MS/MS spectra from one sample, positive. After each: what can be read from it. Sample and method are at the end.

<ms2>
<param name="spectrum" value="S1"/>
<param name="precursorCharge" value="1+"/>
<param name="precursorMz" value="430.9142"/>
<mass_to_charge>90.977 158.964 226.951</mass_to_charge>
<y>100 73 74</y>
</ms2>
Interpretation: Likely salt cluster ion: C6H6O12Na7+. Confidence 0.84. It comes off at 8.1 min.

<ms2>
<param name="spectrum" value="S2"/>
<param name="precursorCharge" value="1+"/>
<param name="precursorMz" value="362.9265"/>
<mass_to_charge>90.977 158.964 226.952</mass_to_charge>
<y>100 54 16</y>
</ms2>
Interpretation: Likely salt cluster ion: C5H5O10Na6+. Confidence 0.94. It comes off at 8.1 min.

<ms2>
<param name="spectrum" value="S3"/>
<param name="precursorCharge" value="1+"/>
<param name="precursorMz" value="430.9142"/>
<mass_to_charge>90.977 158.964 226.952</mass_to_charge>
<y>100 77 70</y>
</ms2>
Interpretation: Likely salt cluster ion: C6H6O12Na7+. Confidence 0.84. It comes off at 8.2 min.

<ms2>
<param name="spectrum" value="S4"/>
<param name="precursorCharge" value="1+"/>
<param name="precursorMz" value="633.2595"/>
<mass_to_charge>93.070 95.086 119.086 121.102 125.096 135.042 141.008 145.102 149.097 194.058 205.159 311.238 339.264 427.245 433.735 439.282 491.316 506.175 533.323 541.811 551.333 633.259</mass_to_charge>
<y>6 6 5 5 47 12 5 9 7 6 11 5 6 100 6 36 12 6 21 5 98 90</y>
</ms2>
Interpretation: Small ions: 149.097 C10H13O+, 145.102 C11H13+, 125.096 C8H13O+, 121.102 C9H13+, 119.086 C9H11+, 95.086 C7H11+, 93.070 C7H9+. No confident formula. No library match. It comes off at 8.2 min.

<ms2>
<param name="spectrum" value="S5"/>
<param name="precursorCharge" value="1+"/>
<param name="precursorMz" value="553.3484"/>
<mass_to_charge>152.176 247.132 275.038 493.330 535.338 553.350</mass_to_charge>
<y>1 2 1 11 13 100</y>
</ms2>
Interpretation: Losses from the precursor: H2O to 535.338, C2H4O2 to 493.330. No confident formula. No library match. It comes off at 8.2 min.

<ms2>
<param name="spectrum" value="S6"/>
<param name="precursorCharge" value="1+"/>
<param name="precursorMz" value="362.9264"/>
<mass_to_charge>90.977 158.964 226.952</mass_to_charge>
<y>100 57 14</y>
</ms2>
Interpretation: Likely salt cluster ion: C5H5O10Na6+. Confidence 0.94. It comes off at 8.2 min.

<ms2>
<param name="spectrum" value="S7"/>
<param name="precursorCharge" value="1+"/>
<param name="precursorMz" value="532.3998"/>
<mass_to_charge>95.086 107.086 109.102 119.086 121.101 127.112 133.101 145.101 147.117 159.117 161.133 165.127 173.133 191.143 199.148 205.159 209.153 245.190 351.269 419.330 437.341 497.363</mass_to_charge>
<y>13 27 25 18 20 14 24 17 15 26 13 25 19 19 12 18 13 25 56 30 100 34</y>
<assignment>"C7H11+" "C8H11+" "C8H13+" "C9H11+" "C9H13+" "C8H15O+" "C10H13+" "C11H13+" "C11H15+" "C12H15+" "C12H17+" "C11H17O+" "C13H17+" "C13H19O+" "C15H19+" "C14H21O+" "C13H21O2+" "C17H25O+" "" "C30H43O+" "C30H45O2+" "C32H49O4+"</assignment>
</ms2>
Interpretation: Tentatively Alisol B 23-acetate, CC(=O)OC(CC(C)C1=C2CC(O)C3C4(C)CCC(=O)C(C)(C)C4CCC3(C)C2(C)CC1)C1OC1(C)C (C32H50O5, [M+NH4]+). Confidence 0.52. It comes off at 8.2 min.
Chance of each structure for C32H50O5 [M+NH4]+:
  Alisol B 23-acetate, CC(=O)OC(CC(C)C1=C2CC(O)C3C4(C)CCC(=O)C(C)(C)C4CCC3(C)C2(C)CC1)C1OC1(C)C: 0.52
  CC(=O)OC(CC(C)C1=C2CC(O)C3C4(C)CCC(=O)C(C)(C)C4CCC3(C)C2(C)CC1)C(=O)C(C)C: 0.07
  none of these: 0.41

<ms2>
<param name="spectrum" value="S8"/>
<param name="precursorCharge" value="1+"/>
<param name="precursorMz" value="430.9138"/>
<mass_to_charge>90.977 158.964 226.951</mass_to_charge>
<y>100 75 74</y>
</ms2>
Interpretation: Likely salt cluster ion: C6H6O12Na7+. Confidence 0.84. It comes off at 8.3 min.

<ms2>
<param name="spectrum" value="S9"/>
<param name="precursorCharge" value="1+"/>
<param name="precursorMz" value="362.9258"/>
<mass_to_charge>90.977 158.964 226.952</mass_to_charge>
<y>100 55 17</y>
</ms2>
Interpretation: Likely salt cluster ion: C5H5O10Na6+. Confidence 0.94. It comes off at 8.3 min.

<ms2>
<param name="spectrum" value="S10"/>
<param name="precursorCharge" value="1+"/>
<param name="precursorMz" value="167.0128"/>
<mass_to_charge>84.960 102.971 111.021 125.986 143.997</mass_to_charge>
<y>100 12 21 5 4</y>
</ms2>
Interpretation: Reads as inorganic or metal-containing ion. Confidence 0.80. It comes off at 8.3 min.

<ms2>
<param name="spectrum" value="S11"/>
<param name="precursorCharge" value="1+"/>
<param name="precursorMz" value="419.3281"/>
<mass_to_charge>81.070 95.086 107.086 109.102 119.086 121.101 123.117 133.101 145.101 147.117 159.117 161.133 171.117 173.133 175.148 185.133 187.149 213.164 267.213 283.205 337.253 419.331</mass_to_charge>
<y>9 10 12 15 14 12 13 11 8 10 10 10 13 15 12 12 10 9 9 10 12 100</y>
<assignment>"C6H9+" "C7H11+" "C8H11+" "C8H13+" "C9H11+" "C9H13+" "C9H15+" "C10H13+" "C11H13+" "C11H15+" "C12H15+" "C12H17+" "C13H15+" "C13H17+" "C13H19+" "C14H17+" "C14H19+" "C16H21+" "" "C20H27O+" "C24H33O+" "precursor"</assignment>
</ms2>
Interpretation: Tentative composition C30H43O+. Confidence 0.76. It comes off at 8.4 min.

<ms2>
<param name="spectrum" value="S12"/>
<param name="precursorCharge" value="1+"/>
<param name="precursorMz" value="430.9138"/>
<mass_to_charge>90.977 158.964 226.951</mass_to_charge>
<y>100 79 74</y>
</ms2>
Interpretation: Likely salt cluster ion: C6H6O12Na7+. Confidence 0.84. It comes off at 8.4 min.

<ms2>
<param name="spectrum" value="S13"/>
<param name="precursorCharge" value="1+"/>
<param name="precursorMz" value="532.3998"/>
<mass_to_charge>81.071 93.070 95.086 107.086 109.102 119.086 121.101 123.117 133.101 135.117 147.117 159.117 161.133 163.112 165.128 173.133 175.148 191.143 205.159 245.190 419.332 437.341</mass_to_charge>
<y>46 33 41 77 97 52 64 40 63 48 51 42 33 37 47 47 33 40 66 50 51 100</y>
<assignment>"C6H9+" "C7H9+" "C7H11+" "C8H11+" "C8H13+" "C9H11+" "C9H13+" "C9H15+" "C10H13+" "C10H15+" "C11H15+" "C12H15+" "C12H17+" "C11H15O+" "C11H17O+" "C13H17+" "C13H19+" "C13H19O+" "C14H21O+" "C17H25O+" "C30H43O+" "C30H45O2+"</assignment>
</ms2>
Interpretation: Tentatively Alisol B 23-acetate, CC(=O)OC(CC(C)C1=C2CC(O)C3C4(C)CCC(=O)C(C)(C)C4CCC3(C)C2(C)CC1)C1OC1(C)C or a related isomer (C32H50O5, [M+NH4]+). Likely class: Prenol lipids. Confidence 0.51. It comes off at 8.4 min.
Chance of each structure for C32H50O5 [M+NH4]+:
  Alisol B 23-acetate, CC(=O)OC(CC(C)C1=C2CC(O)C3C4(C)CCC(=O)C(C)(C)C4CCC3(C)C2(C)CC1)C1OC1(C)C: 0.25
  none of these: 0.75

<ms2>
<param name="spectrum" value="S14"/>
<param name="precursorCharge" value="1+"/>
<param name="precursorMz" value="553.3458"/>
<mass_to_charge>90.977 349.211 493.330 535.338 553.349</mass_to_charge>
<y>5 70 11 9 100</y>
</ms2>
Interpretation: Losses from the precursor: H2O to 535.338. Tentative formulas, best first: C27H50N2NaO8+ (75% of fragment height); C29H49N2O8+ (75% of fragment height). If right, neutral C27H50N2O8, [M+Na]+. Under C27H50N2NaO8+: main product ions: 535.338 C27H48N2NaO7+, 493.330 C27H45N2O6+, 349.211 C17H30N2NaO4+. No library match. It comes off at 8.4 min.

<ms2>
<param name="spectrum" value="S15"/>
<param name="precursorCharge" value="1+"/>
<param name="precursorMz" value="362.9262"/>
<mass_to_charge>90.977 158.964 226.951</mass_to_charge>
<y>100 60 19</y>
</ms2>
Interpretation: Reads as inorganic or metal-containing ion. Confidence 0.80. It comes off at 8.5 min.

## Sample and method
Organism or sample type: Stachytarpheta cayennensis
Mass spectrometer: Q Exactive
Material: plant
Latitude and longitude as deposited: 21.64 N, 158.07 W
Extract: methanol-water (4:1)
Method: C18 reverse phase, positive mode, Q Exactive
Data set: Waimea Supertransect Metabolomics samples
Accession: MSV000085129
